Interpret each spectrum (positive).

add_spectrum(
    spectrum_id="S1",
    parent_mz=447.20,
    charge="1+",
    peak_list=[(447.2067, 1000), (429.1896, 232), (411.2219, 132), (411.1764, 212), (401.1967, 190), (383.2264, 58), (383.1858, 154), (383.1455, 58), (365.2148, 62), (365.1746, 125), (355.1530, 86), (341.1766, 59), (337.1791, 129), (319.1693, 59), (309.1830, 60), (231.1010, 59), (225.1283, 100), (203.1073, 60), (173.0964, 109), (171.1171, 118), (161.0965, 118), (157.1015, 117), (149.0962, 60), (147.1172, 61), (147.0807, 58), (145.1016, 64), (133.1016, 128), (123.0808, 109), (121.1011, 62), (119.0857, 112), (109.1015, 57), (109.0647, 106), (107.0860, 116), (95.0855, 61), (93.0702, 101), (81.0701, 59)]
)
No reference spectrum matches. Formula: undetermined. Low-mass fragments fit 171.1171 C13H15+, 157.1015 C12H13+, 149.0962 C10H13O+, 147.1172 C11H15+, 145.1016 C11H13+, 133.1016 C10H13+, 123.0808 C8H11O+, 121.1011 C9H13+, 119.0857 C9H11+, 109.1015 C8H13+, 109.0647 C7H9O+, 107.0860 C8H11+, 95.0855 C7H11+, 93.0702 C7H9+, 81.0701 C6H9+. RT 6.6 min.

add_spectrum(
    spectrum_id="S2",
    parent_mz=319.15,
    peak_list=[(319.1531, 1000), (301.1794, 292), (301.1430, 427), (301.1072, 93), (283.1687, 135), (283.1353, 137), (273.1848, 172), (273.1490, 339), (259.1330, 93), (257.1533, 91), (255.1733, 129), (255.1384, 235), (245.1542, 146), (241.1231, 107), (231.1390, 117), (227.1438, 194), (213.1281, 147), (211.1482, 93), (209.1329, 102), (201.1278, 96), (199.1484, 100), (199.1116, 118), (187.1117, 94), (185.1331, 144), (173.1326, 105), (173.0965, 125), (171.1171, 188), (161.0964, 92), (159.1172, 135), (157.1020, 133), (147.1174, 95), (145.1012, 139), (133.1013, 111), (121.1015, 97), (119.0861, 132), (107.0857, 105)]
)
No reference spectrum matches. Formula: undetermined. Low-mass fragments fit 173.1326 C13H17+, 159.1172 C12H15+, 147.1174 C11H15+, 145.1012 C11H13+, 133.1013 C10H13+, 121.1015 C9H13+, 119.0861 C9H11+, 107.0857 C8H11+. RT 6.7 min.

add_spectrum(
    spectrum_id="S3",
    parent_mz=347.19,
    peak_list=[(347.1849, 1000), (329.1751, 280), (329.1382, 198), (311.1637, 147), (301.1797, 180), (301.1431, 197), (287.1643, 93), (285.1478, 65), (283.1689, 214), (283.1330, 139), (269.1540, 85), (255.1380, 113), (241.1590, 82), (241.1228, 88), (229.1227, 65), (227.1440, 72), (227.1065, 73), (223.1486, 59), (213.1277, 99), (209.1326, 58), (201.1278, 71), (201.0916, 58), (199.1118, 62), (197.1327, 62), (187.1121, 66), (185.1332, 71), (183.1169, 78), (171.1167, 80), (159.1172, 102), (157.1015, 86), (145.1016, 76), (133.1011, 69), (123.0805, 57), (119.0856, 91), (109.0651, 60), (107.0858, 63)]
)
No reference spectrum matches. Formula: undetermined. Low-mass fragments fit 171.1167 C13H15+, 159.1172 C12H15+, 157.1015 C12H13+, 145.1016 C11H13+, 133.1011 C10H13+, 123.0805 C8H11O+, 119.0856 C9H11+, 109.0651 C7H9O+, 107.0858 C8H11+. RT 6.5 min.

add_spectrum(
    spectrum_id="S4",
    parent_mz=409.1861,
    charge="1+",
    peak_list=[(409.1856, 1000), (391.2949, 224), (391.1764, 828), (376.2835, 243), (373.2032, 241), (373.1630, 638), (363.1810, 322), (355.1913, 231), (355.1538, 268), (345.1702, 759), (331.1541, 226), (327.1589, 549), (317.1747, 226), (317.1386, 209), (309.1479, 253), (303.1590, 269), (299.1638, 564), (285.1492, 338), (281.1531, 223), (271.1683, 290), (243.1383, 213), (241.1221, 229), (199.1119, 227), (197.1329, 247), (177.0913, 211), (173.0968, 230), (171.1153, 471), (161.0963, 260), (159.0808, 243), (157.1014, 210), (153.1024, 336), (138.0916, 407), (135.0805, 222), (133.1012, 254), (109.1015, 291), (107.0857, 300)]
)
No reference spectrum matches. Formula: undetermined. Low-mass fragments fit 157.1014 C12H13+, 153.1024 C8H13N2O+, 138.0916 C8H12NO+, 135.0805 C9H11O+, 133.1012 C10H13+, 109.1015 C8H13+, 107.0857 C8H11+. RT 6.4 min.

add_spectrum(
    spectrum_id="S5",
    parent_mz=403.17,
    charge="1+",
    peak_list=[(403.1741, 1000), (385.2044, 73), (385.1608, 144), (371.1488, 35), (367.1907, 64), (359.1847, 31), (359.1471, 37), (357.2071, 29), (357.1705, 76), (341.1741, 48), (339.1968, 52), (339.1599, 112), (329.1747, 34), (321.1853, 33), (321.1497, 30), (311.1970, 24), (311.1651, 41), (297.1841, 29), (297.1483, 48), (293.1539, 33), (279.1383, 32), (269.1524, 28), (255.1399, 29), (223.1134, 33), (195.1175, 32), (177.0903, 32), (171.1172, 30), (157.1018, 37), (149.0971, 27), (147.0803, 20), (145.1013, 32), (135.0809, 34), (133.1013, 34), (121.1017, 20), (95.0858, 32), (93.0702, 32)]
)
Likely calcium adduct ion: CaC17H33NO5S+. RT 6.7 min.

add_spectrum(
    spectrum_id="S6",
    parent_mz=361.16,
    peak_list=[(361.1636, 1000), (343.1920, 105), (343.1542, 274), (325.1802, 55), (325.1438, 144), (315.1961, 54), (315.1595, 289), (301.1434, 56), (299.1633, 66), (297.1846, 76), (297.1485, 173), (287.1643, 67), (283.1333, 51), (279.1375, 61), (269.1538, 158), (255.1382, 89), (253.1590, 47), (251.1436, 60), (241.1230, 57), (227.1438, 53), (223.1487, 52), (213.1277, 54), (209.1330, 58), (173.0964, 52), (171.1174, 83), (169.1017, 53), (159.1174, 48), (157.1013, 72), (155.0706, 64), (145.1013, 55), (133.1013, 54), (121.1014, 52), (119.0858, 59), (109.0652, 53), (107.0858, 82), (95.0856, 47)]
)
Likely calcium adduct ion: CaC15H31NO4S+. RT 6.6 min.

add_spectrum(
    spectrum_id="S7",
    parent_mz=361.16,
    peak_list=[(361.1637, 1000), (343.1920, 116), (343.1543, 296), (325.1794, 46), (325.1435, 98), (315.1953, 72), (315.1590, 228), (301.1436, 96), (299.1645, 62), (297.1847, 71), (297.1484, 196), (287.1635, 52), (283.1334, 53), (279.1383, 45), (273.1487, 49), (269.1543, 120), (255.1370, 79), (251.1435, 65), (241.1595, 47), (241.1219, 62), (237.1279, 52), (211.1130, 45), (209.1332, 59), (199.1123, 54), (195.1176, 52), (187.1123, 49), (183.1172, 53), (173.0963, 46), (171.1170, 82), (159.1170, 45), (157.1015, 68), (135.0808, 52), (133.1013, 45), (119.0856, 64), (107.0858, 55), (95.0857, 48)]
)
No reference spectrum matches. Formula: undetermined. Low-mass fragments fit 171.1170 C13H15+, 159.1170 C12H15+, 157.1015 C12H13+, 135.0808 C9H11O+, 133.1013 C10H13+, 119.0856 C9H11+, 107.0858 C8H11+, 95.0857 C7H11+. RT 6.5 min.

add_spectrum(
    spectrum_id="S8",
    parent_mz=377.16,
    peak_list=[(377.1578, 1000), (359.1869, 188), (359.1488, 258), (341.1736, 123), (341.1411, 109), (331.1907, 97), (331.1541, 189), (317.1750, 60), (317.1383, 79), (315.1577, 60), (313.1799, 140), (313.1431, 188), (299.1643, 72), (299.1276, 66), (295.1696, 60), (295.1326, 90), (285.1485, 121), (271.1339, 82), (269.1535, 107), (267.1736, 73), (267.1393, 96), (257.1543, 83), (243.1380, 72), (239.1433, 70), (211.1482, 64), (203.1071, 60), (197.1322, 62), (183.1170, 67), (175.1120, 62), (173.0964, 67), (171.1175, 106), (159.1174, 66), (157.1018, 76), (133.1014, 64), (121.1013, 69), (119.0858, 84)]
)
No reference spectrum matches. Formula: undetermined. Low-mass fragments fit 171.1175 C13H15+, 159.1174 C12H15+, 157.1018 C12H13+, 133.1014 C10H13+, 121.1013 C9H13+, 119.0858 C9H11+. RT 6.4 min.

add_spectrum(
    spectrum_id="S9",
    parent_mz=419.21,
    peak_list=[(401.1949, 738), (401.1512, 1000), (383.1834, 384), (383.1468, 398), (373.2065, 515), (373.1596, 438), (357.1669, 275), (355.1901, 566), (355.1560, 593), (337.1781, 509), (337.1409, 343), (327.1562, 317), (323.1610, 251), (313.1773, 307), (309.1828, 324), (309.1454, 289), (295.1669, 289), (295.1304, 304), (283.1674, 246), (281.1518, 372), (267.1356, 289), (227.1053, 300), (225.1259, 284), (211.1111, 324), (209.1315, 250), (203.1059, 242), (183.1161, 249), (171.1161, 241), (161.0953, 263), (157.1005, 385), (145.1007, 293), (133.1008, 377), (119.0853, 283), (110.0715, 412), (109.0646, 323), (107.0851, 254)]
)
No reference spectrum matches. Formula: undetermined. Low-mass fragments fit 133.1008 C10H13+, 119.0853 C9H11+, 110.0715 C5H8N3+, 109.0646 C7H9O+, 107.0851 C8H11+. Possible markers: 110.0715 (histidine immonium). RT 6.5 min.

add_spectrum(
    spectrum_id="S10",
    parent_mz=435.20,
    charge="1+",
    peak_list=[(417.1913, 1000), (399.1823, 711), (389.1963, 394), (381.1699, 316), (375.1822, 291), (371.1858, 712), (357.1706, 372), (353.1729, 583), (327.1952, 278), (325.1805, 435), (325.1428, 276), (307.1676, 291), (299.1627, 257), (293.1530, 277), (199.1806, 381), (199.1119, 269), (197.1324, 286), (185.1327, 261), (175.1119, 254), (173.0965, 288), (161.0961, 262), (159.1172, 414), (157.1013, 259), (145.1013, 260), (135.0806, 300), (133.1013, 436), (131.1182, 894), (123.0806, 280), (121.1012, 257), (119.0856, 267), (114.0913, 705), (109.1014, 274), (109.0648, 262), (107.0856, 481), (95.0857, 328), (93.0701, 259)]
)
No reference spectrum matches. Formula: undetermined. Low-mass fragments fit 159.1172 C12H15+, 157.1013 C12H13+, 145.1013 C11H13+, 135.0806 C9H11O+, 133.1013 C10H13+, 131.1182 C6H15N2O+, 123.0806 C8H11O+, 121.1012 C9H13+, 119.0856 C9H11+, 114.0913 C6H12NO+, 109.1014 C8H13+, 109.0648 C7H9O+, 107.0856 C8H11+, 95.0857 C7H11+, 93.0701 C7H9+. RT 6.6 min.

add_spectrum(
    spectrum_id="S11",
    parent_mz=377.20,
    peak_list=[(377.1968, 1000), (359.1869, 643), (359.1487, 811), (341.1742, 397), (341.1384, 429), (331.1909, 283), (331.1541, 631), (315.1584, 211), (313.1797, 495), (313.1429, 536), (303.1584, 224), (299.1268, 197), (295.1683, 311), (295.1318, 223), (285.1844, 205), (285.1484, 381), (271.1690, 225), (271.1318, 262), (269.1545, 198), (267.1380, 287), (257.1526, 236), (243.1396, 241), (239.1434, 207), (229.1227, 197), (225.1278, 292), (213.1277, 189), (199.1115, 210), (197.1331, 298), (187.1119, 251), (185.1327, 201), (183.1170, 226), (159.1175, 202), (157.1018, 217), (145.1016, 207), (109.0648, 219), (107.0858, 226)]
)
Likely calcium adduct ion: CaC17H36NO3Cl+. RT 6.5 min.

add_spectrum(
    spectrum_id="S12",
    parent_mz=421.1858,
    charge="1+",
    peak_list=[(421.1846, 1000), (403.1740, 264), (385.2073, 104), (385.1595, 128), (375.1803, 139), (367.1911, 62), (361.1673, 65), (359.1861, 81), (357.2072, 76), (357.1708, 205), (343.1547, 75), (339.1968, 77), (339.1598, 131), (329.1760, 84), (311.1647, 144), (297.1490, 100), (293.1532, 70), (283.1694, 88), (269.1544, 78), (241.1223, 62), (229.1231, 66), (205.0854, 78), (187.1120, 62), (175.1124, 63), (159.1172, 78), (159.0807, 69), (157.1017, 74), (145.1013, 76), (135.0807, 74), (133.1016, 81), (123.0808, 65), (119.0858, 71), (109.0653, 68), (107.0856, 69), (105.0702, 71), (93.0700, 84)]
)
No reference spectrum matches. Formula: undetermined. Low-mass fragments fit 159.1172 C12H15+, 157.1017 C12H13+, 145.1013 C11H13+, 135.0807 C9H11O+, 133.1016 C10H13+, 123.0808 C8H11O+, 119.0858 C9H11+, 109.0653 C7H9O+, 107.0856 C8H11+, 105.0702 C8H9+, 93.0700 C7H9+. RT 6.5 min.

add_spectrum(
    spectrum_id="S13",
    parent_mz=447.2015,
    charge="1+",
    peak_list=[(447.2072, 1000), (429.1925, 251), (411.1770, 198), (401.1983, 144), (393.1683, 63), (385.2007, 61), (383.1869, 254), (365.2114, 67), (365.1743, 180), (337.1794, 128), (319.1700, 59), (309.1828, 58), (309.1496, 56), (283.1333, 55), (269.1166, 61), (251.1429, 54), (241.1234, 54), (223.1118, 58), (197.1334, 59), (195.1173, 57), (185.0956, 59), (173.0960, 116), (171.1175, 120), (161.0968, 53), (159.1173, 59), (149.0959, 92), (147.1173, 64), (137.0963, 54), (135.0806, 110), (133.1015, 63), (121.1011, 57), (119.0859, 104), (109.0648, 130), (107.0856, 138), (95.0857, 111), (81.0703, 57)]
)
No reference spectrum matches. Formula: undetermined. Low-mass fragments fit 171.1175 C13H15+, 159.1173 C12H15+, 149.0959 C10H13O+, 147.1173 C11H15+, 137.0963 C9H13O+, 135.0806 C9H11O+, 133.1015 C10H13+, 121.1011 C9H13+, 119.0859 C9H11+, 109.0648 C7H9O+, 107.0856 C8H11+, 95.0857 C7H11+, 81.0703 C6H9+. RT 6.5 min.

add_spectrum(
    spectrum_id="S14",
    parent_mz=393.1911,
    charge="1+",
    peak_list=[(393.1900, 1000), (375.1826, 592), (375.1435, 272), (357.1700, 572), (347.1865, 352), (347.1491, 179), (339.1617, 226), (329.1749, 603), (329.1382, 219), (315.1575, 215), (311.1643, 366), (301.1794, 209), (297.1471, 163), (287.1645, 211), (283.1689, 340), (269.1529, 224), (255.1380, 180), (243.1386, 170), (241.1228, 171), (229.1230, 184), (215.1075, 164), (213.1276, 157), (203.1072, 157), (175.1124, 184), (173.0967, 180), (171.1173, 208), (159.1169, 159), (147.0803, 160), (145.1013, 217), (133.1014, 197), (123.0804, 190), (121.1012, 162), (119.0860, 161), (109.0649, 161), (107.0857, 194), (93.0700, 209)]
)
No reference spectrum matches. Formula: undetermined. Low-mass fragments fit 171.1173 C13H15+, 159.1169 C12H15+, 145.1013 C11H13+, 133.1014 C10H13+, 123.0804 C8H11O+, 121.1012 C9H13+, 119.0860 C9H11+, 109.0649 C7H9O+, 107.0857 C8H11+, 93.0700 C7H9+. RT 6.7 min.

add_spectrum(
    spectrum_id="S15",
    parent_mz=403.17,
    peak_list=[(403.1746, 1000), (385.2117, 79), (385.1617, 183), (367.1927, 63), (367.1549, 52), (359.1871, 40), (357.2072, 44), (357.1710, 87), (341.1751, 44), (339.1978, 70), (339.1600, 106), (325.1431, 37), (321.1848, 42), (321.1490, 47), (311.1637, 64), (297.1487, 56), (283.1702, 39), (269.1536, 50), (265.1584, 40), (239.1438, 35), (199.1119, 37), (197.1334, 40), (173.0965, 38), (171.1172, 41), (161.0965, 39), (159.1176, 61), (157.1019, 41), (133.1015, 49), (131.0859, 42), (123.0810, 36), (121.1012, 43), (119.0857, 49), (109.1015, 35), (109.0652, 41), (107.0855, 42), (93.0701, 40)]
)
Likely calcium adduct ion: CaC17H33NO5S+. RT 6.6 min.

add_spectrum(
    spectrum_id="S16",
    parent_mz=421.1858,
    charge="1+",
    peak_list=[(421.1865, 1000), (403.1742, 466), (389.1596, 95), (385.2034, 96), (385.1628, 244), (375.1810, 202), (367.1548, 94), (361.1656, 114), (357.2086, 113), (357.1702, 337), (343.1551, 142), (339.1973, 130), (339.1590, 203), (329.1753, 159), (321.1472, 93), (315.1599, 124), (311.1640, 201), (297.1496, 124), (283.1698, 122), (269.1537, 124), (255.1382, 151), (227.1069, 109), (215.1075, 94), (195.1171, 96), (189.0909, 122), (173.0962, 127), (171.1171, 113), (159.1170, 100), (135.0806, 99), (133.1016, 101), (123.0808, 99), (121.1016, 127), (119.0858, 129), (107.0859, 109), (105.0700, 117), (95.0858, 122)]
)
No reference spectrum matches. Formula: undetermined. Low-mass fragments fit 171.1171 C13H15+, 159.1170 C12H15+, 135.0806 C9H11O+, 133.1016 C10H13+, 123.0808 C8H11O+, 121.1016 C9H13+, 119.0858 C9H11+, 107.0859 C8H11+, 105.0700 C8H9+, 95.0858 C7H11+. RT 6.4 min.

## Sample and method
Source given for the study: environmental samples
Mass spectrometer: Q Exactive
Preparation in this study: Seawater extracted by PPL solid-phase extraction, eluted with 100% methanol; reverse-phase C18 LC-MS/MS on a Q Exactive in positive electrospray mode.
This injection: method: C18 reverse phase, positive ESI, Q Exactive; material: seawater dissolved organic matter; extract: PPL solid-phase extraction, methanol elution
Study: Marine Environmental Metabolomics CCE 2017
